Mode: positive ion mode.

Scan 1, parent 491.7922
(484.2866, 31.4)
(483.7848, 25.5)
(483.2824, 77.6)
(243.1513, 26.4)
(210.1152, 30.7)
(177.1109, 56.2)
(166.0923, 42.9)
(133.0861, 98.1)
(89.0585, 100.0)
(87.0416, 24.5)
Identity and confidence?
Low-mass fragments fit 133.0861 C6H13O3+, 89.0585 C4H9O2+. Observed at 205 s.

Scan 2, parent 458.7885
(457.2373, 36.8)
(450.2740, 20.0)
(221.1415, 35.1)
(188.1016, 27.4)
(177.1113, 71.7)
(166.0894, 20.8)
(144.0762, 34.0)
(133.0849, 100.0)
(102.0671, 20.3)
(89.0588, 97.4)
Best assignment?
Low-mass fragments fit 144.0762 C5H10N3O2+, 89.0588 C4H9O2+. Observed at 202 s.

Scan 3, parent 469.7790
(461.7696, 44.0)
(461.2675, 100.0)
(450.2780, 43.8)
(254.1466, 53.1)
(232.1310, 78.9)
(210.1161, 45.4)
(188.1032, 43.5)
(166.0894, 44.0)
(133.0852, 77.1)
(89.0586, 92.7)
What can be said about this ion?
Low-mass fragments fit 89.0586 C4H9O2+. Observed at 202 s.

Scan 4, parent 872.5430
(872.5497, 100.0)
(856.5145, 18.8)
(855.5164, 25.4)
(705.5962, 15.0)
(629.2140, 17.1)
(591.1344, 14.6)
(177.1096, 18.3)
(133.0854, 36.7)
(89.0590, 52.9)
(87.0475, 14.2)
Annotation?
Mass differences fit NH3 to 855.5164. Low-mass fragments fit 89.0590 C4H9O2+. Observed at 200 s.

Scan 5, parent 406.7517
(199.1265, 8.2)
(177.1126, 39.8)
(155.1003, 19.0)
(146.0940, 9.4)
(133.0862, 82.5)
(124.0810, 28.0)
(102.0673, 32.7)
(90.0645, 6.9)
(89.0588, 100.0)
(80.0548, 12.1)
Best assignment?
Low-mass fragments fit 133.0862 C6H13O3+, 89.0588 C4H9O2+. Observed at 197 s.

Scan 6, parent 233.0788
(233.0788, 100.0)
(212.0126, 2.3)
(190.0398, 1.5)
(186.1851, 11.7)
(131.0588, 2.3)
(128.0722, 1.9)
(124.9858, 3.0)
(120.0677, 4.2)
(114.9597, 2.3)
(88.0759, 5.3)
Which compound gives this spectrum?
Tentative composition C11H14NaO4+. A better scan would help confirm this. Observed at 199 s.

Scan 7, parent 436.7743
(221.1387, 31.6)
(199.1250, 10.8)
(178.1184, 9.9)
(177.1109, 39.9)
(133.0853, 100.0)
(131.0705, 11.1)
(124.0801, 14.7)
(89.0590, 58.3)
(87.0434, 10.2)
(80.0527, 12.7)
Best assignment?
Low-mass fragments fit 131.0705 C6H11O3+, 89.0590 C4H9O2+, 87.0434 C4H7O2+. Observed at 200 s.

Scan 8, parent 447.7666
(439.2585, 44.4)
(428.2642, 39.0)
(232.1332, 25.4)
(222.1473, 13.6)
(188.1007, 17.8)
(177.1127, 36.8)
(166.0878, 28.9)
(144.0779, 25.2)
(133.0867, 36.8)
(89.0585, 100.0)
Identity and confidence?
Low-mass fragments fit 133.0867 C6H13O3+, 89.0585 C4H9O2+. Observed at 200 s.

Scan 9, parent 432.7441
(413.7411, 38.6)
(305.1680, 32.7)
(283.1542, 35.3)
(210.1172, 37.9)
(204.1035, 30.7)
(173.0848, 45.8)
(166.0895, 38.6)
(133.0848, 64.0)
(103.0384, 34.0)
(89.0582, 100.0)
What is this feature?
Low-mass fragments fit 103.0384 C4H7O3+. Observed at 198 s.

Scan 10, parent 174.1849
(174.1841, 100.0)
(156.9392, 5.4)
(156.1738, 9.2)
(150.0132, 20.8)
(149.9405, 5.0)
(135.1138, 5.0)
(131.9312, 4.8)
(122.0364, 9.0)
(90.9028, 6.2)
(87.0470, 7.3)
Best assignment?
Tentative composition C10H24NO+. Observed at 201 s.

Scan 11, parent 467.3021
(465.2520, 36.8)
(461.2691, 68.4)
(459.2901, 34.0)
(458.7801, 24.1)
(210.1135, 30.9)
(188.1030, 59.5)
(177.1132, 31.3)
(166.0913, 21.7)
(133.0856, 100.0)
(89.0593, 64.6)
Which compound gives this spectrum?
Tentative composition C26H43O7+. A better scan would help confirm this. Much of the strong signal is not assigned to this ion. Observed at 202 s.

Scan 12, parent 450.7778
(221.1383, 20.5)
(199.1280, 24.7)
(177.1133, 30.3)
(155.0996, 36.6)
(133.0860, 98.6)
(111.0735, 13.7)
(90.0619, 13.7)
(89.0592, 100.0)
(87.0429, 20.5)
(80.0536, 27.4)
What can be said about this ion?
Low-mass fragments fit 133.0860 C6H13O3+, 89.0592 C4H9O2+, 87.0429 C4H7O2+. Observed at 202 s.

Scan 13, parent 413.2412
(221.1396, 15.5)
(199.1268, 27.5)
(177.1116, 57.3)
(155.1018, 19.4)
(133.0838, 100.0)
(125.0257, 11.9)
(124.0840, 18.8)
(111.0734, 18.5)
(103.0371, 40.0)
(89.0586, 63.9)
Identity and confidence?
Likely magnesium adduct ion: MgC15H39N3O6S+. Estimated probability 0.61. Observed at 198 s.

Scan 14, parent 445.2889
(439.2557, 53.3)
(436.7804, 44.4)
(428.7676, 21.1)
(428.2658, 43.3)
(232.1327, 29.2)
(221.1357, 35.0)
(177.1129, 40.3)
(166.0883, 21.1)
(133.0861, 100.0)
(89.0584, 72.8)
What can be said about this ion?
Low-mass fragments fit 133.0861 C6H13O3+. Observed at 200 s.

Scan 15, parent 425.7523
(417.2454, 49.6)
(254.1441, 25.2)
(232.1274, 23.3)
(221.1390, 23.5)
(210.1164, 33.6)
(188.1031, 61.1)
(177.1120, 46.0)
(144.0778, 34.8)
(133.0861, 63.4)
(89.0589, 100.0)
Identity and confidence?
Low-mass fragments fit 133.0861 C6H13O3+, 89.0589 C4H9O2+. Observed at 197 s.

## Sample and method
Sample origin: Homo sapiens
Mass spectrometer: maXis
Study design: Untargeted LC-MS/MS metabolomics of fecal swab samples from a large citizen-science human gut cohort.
Material: feces
Extract: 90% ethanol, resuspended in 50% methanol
Clinical group: healthy
Title: AmericanGut3K dataset
Accession: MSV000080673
